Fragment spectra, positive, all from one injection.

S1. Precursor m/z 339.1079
strong (>30%): 85.029 [C4H5O2+] 177.055 [C10H9O3+ (C6H10O5 lost)]
medium (5-30%): 70.066 86.097 132.102 133.065 [C9H9O+] 145.029 [C9H5O2+ (C7H14O6 lost)] 178.058 181.097 209.092
weak (<5%): 60.081 105.070 [C8H9+] 127.039 151.076 161.060 235.097 [C13H15O4+ (C3H4O4 lost)]
Annotation: Tentatively Feruloyl Hexoside, COc1cc(C=CC(=O)OC2OC(CO)C(O)C(O)C2O)ccc1O or a related isomer (C16H20O9, [M+H-H2O]+). It comes off at 141 s.

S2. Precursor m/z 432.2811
strong (>30%): 89.060 [C4H9O2+ from *CCOCCO] 133.086 [C6H13O3+ from *CCOCCOCCO]
medium (5-30%): 70.066 72.081 84.081 85.029 [C4H5O2+] 86.097 87.044 [C4H7O2+] 88.039 97.029 [C5H5O2+] 116.071 147.044 [C9H7O2+] 177.055 [C10H9O3+] 177.112 [C8H17O4+ from *CCOCCOCCOCCO] 415.253
weak (<5%): 69.034 90.063 95.049 107.086 119.086 121.101 123.080 130.050 131.070 134.089 137.060 145.028 149.060 151.075 163.112 165.091 167.071 178.058 205.122 223.133 354.191
Annotation: [M+NH4]+ of C18H38O10, probably Nonaethylene glycol, OCCOCCOCCOCCOCCOCCOCCOCCOCCO. Likely class: Organooxygen compounds. It comes off at 142 s.
Structure candidates for C18H38O10 [M+NH4]+, most likely first: Nonaethylene glycol, OCCOCCOCCOCCOCCOCCOCCOCCOCCO 81% | other 19%

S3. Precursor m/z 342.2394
strong (>30%): 86.097 [C5H12N+] 105.034 [C7H5O+] 116.071 [C5H10NO2+] 163.076 [C10H11O2+ (C7H21N3O2 lost)]
medium (5-30%): 70.065 [C4H8N+] 164.079 199.181 [C11H23N2O+ (C6H9NO3 lost)] 227.176 [C12H23N2O2+ (C5H9NO2 lost)]
weak (<5%): 72.081 84.081 106.037 117.074 173.092 [C7H13N2O3+ (C10H19NO lost)] 177.055 227.140
Annotation: Tentatively Ile-Ile-Pro, CCC(C)C(N)C(=O)NC(C(=O)N1CCCC1C(=O)O)C(C)CC or a related isomer (C17H31N3O4, [M+H]+). It comes off at 143 s.
Structure candidates for C17H31N3O4 [M+H]+, most likely first: Ile-Ile-Pro, CCC(C)C(N)C(=O)NC(C(=O)N1CCCC1C(=O)O)C(C)CC 7% | Ile-Leu-Pro, CCC(C)C(N)C(=O)NC(CC(C)C)C(=O)N1CCCC1C(=O)O 4% | other 89%

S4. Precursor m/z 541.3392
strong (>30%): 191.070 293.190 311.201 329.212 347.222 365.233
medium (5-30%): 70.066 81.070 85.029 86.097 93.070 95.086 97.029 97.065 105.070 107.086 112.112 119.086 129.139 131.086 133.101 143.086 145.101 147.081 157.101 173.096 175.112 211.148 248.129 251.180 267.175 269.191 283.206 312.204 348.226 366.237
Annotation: By mass alone: 157.101 C12H13+, 145.101 C11H13+, 143.086 C11H11+, 133.101 C10H13+, 131.086 C10H11+, 129.139 C7H17N2+, 119.086 C9H11+, 112.112 C7H14N+, 107.086 C8H11+, 105.070 C8H9+, 97.065 C6H9O+, 97.029 C5H5O2+, 95.086 C7H11+, 93.070 C7H9+, 86.097 C5H12N+, 85.029 C4H5O2+, 81.070 C6H9+, 70.066 C4H8N+. Candidate ion formulas, none certain: C30H45N4O5+, score 0.25. It comes off at 143 s.

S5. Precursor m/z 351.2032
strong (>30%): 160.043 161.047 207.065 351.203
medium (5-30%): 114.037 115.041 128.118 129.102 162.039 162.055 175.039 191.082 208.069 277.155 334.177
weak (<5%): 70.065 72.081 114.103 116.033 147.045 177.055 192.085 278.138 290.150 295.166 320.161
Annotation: By mass alone: 129.102 C6H13N2O+, 128.118 C6H14N3+. It comes off at 143 s.

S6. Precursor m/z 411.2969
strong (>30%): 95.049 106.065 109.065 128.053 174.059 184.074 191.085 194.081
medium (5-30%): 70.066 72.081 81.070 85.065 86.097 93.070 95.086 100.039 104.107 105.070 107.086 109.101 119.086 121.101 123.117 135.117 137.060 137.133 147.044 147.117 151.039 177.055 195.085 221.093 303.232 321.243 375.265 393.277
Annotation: By mass alone: 147.117 C11H15+, 137.133 C10H17+, 137.060 C8H9O2+, 135.117 C10H15+, 123.117 C9H15+, 121.101 C9H13+, 119.086 C9H11+, 109.101 C8H13+, 109.065 C7H9O+, 107.086 C8H11+, 106.065 C7H8N+, 105.070 C8H9+, 104.107 C5H14NO+, 100.039 C4H6NO2+, 95.086 C7H11+, 95.049 C6H7O+, 93.070 C7H9+, 86.097 C5H12N+, 85.065 C5H9O+, 81.070 C6H9+, 72.081 C4H10N+, 70.066 C4H8N+. It comes off at 143 s.

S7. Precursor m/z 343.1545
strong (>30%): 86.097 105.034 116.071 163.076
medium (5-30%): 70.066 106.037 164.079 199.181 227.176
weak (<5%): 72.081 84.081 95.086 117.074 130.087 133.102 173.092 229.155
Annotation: By mass alone: 116.071 C5H10NO2+, 86.097 C5H12N+, 70.066 C4H8N+. It comes off at 144 s.

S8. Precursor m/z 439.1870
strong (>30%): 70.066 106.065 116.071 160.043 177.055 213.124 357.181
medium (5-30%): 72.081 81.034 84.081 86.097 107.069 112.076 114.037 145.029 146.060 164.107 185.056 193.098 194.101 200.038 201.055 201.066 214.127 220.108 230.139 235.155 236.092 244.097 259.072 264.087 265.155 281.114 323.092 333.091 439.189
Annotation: Candidate ion formulas, none certain: C24H27N2O6+, score 0.86. The first would be C24H26N2O6 as [M+H]+. Assuming C24H27N2O6+: fragment formulas: 357.181 C20H25N2O4+, 323.092 C19H15O5+, 281.114 C13H17N2O5+, 265.155 C14H21N2O3+, 264.087 C13H14NO5+, 259.072 C13H11N2O4+, 244.097 C14H14NO3+, 236.092 C12H14NO4+, 230.139 C11H20NO4+, 213.124 C10H17N2O3+, 201.066 C11H9N2O2+, 201.055 C12H9O3+, 193.098 C10H13N2O2+, 185.056 C7H9N2O4+, 177.055 C10H9O3+, 164.107 C10H14NO+, 146.060 C9H8NO+, 145.029 C9H5O2+, 116.071 C5H10NO2+, 112.076 C6H10NO+, 106.065 C7H8N+, 86.097 C5H12N+, 84.081 C5H10N+, 81.034 C5H5O+, 72.081 C4H10N+, 70.066 C4H8N+. It comes off at 145 s.

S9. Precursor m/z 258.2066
strong (>30%): 240.196 [C14H26NO2+ (H2O lost)] 258.207 [precursor]
medium (5-30%): 84.045 [C4H6NO+ (C10H22O2 lost)] 130.050 [C5H8NO3+ (C9H20 lost)] 222.186 [C14H24NO+ (2 H2O lost)] 241.200
weak (<5%): 57.071 [C4H9+] 58.066 70.066 [C4H8N+ (C10H20O3 lost)] 81.070 [C6H9+ (C8H19NO3 lost)] 84.081 [C5H10N+ (C9H18O3 lost)] 85.029 85.065 [C5H9O+ (C9H19NO2 lost)] 86.097 [C5H12N+ (C9H16O3 lost)] 91.892 93.070 [C7H9+ (C7H19NO3 lost)] 95.086 [C7H11+ (C7H17NO3 lost)] 98.060 99.044 104.107 117.070 [C9H9+ (C5H19NO3 lost)] 123.081 126.055 129.066 147.077 149.096 156.102 163.075 177.091 188.038 195.102 212.129 213.070 213.124 223.097 241.107
Annotation: C14H28NO3+; most likely C14H27NO3 as [M+H]+. No structure assigned. It comes off at 145 s.
Structure candidates for C14H27NO3 [M+H]+, most likely first: CC1NC(CCCCCCCC(=O)O)CCC1O 15% | other 85%

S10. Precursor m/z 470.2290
strong (>30%): 70.066 [C4H8N+] 72.081 [C4H10N+] 86.097 [C5H12N+] 116.071 [C5H10NO2+] 163.039 [C9H7O3+] 220.097 [C12H14NO3+] 308.197 [C16H26N3O3+ (C9H6O3 lost)]
medium (5-30%): 84.044 [C4H6NO+] 84.081 [C5H10N+] 85.029 [C4H5O2+] 102.055 [C4H8NO2+] 106.065 [C7H8N+] 113.071 [C5H9N2O+] 117.074 141.066 [C6H9N2O2+] 146.060 [C9H8NO+] 147.045 [C9H7O2+] 162.055 [C9H8NO2+] 164.043 169.061 [C7H9N2O3+] 174.059 177.055 [C10H9O3+] 184.073 191.085 [C15H11+] 197.129 [C10H17N2O2+] 209.075 213.124 [C10H17N2O3+] 221.100 227.103 [C10H15N2O4+] 229.155 [C11H21N2O3+] 237.124 [C12H17N2O3+] 262.076 291.171 [C16H23N2O3+ (C9H9NO3 lost)] 295.106 309.201 470.230 [precursor]
Annotation: Tentatively NCCCN(CCCCNC(=O)C=Cc1ccc(O)c(O)c1)C(=O)C=Cc1ccc(O)c(O)c1 or a related isomer (C25H31N3O6, [M+H]+). It comes off at 145 s.

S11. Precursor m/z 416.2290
strong (>30%): 70.066 72.081 86.097 116.071 133.101 [C10H13+] 162.022 228.102 [C14H14NO2+ (C6H20O6 lost)]
medium (5-30%): 81.070 [C6H9+] 85.029 [C4H5O2+] 95.086 [C7H11+] 107.086 [C8H11+] 109.101 [C8H13+] 119.086 [C9H11+] 122.072 125.096 [C8H13O+] 137.096 [C9H13O+] 145.101 [C11H13+] 147.117 [C11H15+] 149.096 [C10H13O+] 184.074 [C9H12O4+•] 189.091 [C12H13O2+] 191.107 [C12H15O2+] 197.081 [C10H13O4+] 200.107 [C13H14NO+] 201.124 207.102 [C12H15O3+] 207.138 [C13H19O2+] 209.117 [C12H17O3+] 225.113 [C12H17O4+ (C8H17NO4 lost)] 229.106 271.091 283.154 [C15H23O5+ (C5H11NO3 lost)] 317.175 [C19H25O4+ (CH9NO4 lost)] 345.170 [C20H25O5+ (H9NO3 lost)] 363.180 [C20H27O6+ (2 H2O + NH3 lost)] 381.191 [C20H29O7+ (H2O + NH3 lost)]
Annotation: Best ion formula, uncertain: C20H34NO8+. It comes off at 146 s.

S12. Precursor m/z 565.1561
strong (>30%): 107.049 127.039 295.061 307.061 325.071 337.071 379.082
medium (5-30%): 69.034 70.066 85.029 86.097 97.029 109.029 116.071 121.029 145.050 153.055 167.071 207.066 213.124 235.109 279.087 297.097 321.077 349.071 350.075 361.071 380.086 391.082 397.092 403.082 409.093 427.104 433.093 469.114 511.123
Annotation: By mass alone: 167.071 C9H11O3+, 153.055 C8H9O3+, 145.050 C6H9O4+, 127.039 C6H7O3+, 116.071 C5H10NO2+, 109.029 C6H5O2+, 107.049 C7H7O+, 97.029 C5H5O2+, 86.097 C5H12N+, 85.029 C4H5O2+, 70.066 C4H8N+, 69.034 C4H5O+. It comes off at 146 s.

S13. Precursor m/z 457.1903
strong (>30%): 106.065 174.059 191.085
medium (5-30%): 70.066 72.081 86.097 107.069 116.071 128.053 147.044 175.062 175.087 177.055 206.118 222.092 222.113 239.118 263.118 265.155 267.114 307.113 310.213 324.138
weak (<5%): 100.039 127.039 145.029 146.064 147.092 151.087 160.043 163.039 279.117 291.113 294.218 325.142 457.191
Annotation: By mass alone: 116.071 C5H10NO2+, 106.065 C7H8N+, 86.097 C5H12N+, 72.081 C4H10N+, 70.066 C4H8N+. It comes off at 146 s.

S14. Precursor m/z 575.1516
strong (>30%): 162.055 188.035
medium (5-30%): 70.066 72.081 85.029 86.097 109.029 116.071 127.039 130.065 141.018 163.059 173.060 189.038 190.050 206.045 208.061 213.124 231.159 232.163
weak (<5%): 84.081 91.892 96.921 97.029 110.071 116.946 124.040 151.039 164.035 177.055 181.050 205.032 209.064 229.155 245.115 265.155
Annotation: By mass alone: 141.018 C6H5O4+, 130.065 C9H8N+, 127.039 C6H7O3+, 116.071 C5H10NO2+, 109.029 C6H5O2+, 86.097 C5H12N+, 85.029 C4H5O2+, 72.081 C4H10N+, 70.066 C4H8N+. Candidate ion formulas, none certain: C26H27N2O13+, score 0.36. It comes off at 147 s.

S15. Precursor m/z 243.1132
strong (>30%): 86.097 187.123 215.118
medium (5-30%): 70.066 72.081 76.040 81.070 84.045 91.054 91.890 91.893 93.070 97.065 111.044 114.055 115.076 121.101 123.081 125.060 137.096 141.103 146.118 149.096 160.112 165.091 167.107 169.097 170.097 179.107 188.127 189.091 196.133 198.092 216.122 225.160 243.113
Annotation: Neutral losses: CO to 215.118, CH3NO to 198.092. Candidate ion formulas, none certain: C14H15N2O2+, score 0.89. Assuming C14H15N2O2+: main product ions: 215.118 C13H15N2O+, 198.092 C13H12NO+, 189.091 C12H13O2+, 187.123 C12H15N2+, 170.097 C12H12N+, 165.091 C10H13O2+, 160.112 C11H14N+, 149.096 C10H13O+, 125.060 C7H9O2+, 123.081 C8H11O+, 115.076 C6H11O2+, 114.055 C5H8NO2+, 111.044 C6H7O2+, 97.065 C6H9O+, 93.070 C7H9+, 91.054 C7H7+, 84.045 C4H6NO+, 81.070 C6H9+, 76.040 C2H6NO2+, 72.081 C4H10N+, 70.066 C4H8N+. It comes off at 148 s.

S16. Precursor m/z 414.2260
strong (>30%): 104.107 [C5H14NO+] 184.074 [C5H15NO4P+]
medium (5-30%): 60.081 [C3H10N+] 70.066 [C4H8N+] 72.081 [C4H10N+] 86.097 [C5H12N+] 105.111 116.071 [C5H10NO2+] 133.102 [C10H13+] 188.071 [C11H10NO2+] 229.155 396.215 [C17H35NO7P+ (H2O lost)] 414.226 [precursor]
weak (<5%): 81.070 95.086 105.070 120.081 121.101 124.076 125.000 [C2H6O4P+] 125.096 142.087 146.060 [C9H8NO+] 162.022 169.097 185.077 231.159 250.145 356.161
Annotation: A weak lead: LPC 9:0;O, C17H36NO8P, [M+H]+. It comes off at 148 s.

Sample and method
Sample origin: Mus musculus
Instrument: Q Exactive
Study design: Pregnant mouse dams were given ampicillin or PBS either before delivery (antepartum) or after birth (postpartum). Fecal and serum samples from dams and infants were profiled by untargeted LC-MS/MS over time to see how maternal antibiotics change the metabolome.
Material: feces
Method: C18 positive mode DDA Q Exactive
Project: Maternal Infant Mouse Antibiotics
MassIVE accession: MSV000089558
